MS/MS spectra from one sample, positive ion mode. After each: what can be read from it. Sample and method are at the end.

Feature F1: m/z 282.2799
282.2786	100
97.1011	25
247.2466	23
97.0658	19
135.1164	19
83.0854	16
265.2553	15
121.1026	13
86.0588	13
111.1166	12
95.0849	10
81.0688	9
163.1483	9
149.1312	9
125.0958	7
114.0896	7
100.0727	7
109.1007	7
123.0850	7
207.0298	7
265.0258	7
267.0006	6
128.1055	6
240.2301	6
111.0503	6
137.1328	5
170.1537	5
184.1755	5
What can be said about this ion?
The ion is C18H36NO+. tR 391 s.

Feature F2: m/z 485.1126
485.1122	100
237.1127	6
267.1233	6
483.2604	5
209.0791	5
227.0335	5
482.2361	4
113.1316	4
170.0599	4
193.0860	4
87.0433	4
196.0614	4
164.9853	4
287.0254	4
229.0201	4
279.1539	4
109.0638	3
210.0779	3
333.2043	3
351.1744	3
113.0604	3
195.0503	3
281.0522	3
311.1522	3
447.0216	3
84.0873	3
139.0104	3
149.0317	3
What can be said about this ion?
Tentative composition C23H21F3N2NaO3S+. This ion alone may not settle the call. Confidence 0.73. tR 394 s.

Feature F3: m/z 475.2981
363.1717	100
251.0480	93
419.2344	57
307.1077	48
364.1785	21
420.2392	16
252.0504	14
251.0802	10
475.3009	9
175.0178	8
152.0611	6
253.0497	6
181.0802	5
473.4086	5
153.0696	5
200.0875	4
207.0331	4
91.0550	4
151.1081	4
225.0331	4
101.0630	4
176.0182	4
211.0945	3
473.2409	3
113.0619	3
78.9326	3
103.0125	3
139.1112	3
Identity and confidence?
Losses from the precursor: C4H8 to 419.2344. Likely formula C28H43O4P ([M+H]+, ion C28H44O4P+). Likely class: Organic phosphoric acids and derivatives. Confidence 0.86. tR 388 s.
Candidates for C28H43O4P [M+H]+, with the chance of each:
bis(2,4-ditert-butylphenyl) hydrogen phosphate, CC(C)(C)c1ccc(OP(=O)(O)Oc2ccc(C(C)(C)C)cc2C(C)(C)C)c(C(C)(C)C)c1, p=30%
bis(2,6-ditert-butylphenyl) hydrogen phosphate, CC(C)(C)c1cccc(C(C)(C)C)c1OP(=O)(O)Oc1c(C(C)(C)C)cccc1C(C)(C)C, p=7%
CC(C)(C)CC(C)(C)c1ccc(OP(=O)(O)Oc2ccc(C(C)(C)CC(C)(C)C)cc2)cc1, p=4%
bis(3,5-ditert-butylphenyl) hydrogen phosphate, CC(C)(C)c1cc(OP(=O)(O)Oc2cc(C(C)(C)C)cc(C(C)(C)C)c2)cc(C(C)(C)C)c1, p=3%
none of these, p=56%

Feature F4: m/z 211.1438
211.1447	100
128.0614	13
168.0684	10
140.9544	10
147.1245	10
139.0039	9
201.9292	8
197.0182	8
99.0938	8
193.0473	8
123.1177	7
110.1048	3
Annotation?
Tentative composition C11H19N2O2+. A better scan would help confirm this. tR 384 s.

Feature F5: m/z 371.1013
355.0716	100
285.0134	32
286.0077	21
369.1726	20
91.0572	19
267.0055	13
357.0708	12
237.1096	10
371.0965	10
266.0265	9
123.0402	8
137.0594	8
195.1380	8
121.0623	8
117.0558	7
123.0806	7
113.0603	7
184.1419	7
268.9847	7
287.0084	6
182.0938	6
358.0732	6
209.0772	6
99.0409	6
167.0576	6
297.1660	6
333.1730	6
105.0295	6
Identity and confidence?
Tentative composition C20H14F3N2O2+. This ion alone may not settle the call. tR 386 s.

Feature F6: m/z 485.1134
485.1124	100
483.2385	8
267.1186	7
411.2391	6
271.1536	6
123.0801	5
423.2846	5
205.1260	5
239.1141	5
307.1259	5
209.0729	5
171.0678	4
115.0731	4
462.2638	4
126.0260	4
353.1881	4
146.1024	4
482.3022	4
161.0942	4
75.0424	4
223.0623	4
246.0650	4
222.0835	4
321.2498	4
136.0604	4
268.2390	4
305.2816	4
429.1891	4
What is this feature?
Tentative composition C23H21F3N2NaO3S+. This ion alone may not settle the call. tR 395 s.

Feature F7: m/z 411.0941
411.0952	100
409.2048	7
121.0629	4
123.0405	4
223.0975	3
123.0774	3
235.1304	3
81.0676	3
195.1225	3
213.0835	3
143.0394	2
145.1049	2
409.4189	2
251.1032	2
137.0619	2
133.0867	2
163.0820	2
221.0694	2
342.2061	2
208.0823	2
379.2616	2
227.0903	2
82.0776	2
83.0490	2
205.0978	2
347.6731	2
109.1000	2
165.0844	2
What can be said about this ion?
Tentative composition C20H15F3N2NaO3+. This ion alone may not settle the call. tR 393 s.

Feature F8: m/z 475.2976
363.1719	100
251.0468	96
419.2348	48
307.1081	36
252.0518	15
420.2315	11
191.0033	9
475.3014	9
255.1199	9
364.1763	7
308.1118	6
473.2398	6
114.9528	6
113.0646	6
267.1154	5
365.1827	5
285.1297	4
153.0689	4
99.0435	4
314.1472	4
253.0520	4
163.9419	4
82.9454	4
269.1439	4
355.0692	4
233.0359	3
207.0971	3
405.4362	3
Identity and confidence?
Losses from the precursor: C4H8 to 419.2348. [M+H]+ of C28H43O4P; best candidate, uncertain: bis(2,4-ditert-butylphenyl) hydrogen phosphate, CC(C)(C)c1ccc(OP(=O)(O)Oc2ccc(C(C)(C)C)cc2C(C)(C)C)c(C(C)(C)C)c1. Likely class: Organic phosphoric acids and derivatives. Confidence 0.67. tR 389 s.
Candidates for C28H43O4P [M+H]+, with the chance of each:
bis(2,4-ditert-butylphenyl) hydrogen phosphate, CC(C)(C)c1ccc(OP(=O)(O)Oc2ccc(C(C)(C)C)cc2C(C)(C)C)c(C(C)(C)C)c1, p=67%
none of these, p=33%

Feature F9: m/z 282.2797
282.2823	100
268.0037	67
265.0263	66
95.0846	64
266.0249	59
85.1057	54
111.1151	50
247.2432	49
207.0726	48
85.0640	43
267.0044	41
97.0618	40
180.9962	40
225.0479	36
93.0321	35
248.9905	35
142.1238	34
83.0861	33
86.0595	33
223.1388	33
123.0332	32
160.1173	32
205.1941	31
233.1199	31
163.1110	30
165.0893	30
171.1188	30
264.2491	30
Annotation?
Losses from the precursor: H2O + NH3 to 247.2432. Tentative composition C18H36NO+. Much of the strong signal is not assigned to this ion. tR 393 s.

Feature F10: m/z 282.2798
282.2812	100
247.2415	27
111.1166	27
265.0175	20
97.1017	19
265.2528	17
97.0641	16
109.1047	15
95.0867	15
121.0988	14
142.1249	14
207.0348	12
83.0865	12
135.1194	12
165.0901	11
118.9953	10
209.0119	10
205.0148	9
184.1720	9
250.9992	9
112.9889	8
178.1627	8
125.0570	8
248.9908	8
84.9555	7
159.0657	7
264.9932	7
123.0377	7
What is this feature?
Losses from the precursor: NH3 to 265.2528, H2O + NH3 to 247.2415. The ion is C18H36NO+. tR 392 s.

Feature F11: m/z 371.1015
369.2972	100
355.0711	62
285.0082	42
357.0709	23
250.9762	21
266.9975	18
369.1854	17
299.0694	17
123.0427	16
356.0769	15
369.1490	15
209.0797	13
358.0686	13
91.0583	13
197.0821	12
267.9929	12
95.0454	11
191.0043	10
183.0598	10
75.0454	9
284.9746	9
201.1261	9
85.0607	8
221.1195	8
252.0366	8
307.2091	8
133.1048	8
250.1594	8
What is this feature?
Tentative composition C20H14F3N2O2+. This ion alone may not settle the call. Much of the strong signal is not assigned to this ion. tR 394 s.

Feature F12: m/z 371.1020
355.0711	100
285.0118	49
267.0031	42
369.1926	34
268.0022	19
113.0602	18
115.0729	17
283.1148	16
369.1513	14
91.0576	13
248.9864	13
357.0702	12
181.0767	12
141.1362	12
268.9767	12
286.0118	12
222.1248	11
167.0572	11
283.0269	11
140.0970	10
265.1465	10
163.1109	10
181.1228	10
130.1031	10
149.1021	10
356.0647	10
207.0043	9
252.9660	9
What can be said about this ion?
Tentative composition C20H14F3N2O2+. This ion alone may not settle the call. Much of the strong signal is not assigned to this ion. tR 396 s.

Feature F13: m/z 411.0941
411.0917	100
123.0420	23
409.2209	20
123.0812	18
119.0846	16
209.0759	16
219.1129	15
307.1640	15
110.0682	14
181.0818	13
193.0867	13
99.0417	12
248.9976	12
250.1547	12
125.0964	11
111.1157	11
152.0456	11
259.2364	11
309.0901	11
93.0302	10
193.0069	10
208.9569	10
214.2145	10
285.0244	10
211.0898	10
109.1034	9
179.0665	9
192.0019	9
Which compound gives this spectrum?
Tentative composition C20H15F3N2NaO3+. This ion alone may not settle the call. tR 391 s.

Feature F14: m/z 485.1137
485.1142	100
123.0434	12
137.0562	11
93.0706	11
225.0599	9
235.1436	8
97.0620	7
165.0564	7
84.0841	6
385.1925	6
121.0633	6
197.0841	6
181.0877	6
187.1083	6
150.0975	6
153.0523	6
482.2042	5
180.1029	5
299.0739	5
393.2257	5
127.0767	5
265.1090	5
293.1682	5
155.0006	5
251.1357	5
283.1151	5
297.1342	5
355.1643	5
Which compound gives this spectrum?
Tentative composition C23H21F3N2NaO3S+. This ion alone may not settle the call. Confidence 0.84. tR 399 s.

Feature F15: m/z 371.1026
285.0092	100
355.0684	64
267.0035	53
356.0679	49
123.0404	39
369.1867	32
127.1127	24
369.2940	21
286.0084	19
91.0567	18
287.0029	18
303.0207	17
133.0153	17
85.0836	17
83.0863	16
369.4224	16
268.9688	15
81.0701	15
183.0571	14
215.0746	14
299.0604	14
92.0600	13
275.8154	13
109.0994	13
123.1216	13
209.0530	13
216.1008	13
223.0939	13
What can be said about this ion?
Tentative composition C20H14F3N2O2+. This ion alone may not settle the call. tR 392 s.

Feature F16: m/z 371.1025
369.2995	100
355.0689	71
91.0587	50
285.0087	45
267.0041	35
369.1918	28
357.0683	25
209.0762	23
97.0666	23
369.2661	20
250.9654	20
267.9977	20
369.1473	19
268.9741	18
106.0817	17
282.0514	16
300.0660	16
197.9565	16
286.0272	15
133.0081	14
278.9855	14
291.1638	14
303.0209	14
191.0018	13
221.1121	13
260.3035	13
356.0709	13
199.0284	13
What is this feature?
Tentative composition C20H14F3N2O2+. This ion alone may not settle the call. Much of the strong signal is not assigned to this ion. tR 395 s.

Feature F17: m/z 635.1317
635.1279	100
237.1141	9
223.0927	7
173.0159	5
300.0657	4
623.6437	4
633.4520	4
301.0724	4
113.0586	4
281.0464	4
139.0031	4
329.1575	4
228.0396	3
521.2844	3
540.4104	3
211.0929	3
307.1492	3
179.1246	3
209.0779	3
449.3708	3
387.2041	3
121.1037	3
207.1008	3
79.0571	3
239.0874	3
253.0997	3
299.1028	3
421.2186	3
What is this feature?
No confident match or formula. tR 391 s.

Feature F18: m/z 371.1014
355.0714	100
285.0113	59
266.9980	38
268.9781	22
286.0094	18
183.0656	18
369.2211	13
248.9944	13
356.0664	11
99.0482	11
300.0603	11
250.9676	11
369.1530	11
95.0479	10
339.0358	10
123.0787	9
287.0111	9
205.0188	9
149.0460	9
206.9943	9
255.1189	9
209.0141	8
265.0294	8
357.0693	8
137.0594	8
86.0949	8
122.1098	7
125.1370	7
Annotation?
Tentative composition C20H14F3N2O2+. This ion alone may not settle the call. tR 387 s.

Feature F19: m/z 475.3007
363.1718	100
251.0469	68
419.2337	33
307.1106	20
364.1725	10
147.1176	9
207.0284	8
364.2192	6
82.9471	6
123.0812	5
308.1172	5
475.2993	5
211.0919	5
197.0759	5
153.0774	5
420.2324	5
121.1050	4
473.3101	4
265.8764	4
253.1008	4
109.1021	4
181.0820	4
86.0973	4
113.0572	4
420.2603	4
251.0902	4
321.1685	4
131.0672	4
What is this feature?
Likely formula C28H43O4P ([M+H]+, ion C28H44O4P+). A better scan would help confirm this. Confidence 0.75. tR 390 s.
Candidates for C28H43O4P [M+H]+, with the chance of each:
CC(C)(C)CC(C)(C)c1ccc(OP(=O)(O)Oc2ccc(C(C)(C)CC(C)(C)C)cc2)cc1, p=16%
bis(4-tert-butylphenyl) 2-ethylhexyl phosphate, CCCCC(CC)COP(=O)(Oc1ccc(C(C)(C)C)cc1)Oc1ccc(C(C)(C)C)cc1, p=15%
bis(4-octylphenyl) hydrogen phosphate, CCCCCCCCc1ccc(OP(=O)(O)Oc2ccc(CCCCCCCC)cc2)cc1, p=5%
bis(2,4-ditert-butylphenyl) hydrogen phosphate, CC(C)(C)c1ccc(OP(=O)(O)Oc2ccc(C(C)(C)C)cc2C(C)(C)C)c(C(C)(C)C)c1, p=4%
none of these, p=60%

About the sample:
Sample origin: Eggerthella lenta
Instrument: maXis
Study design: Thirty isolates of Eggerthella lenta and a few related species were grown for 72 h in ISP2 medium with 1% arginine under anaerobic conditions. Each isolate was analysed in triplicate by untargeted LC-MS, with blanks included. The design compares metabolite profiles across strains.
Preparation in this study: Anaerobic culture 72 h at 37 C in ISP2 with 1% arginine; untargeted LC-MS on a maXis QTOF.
Sample metadata: time: 72 h; medium: ISP2 with 1% arginine; setting: anaerobic, 37 C; method: maXis; strain: DSM2243DSMZ
Data set: UCSF E lenta cultures of 30 isolates
Keywords: culture
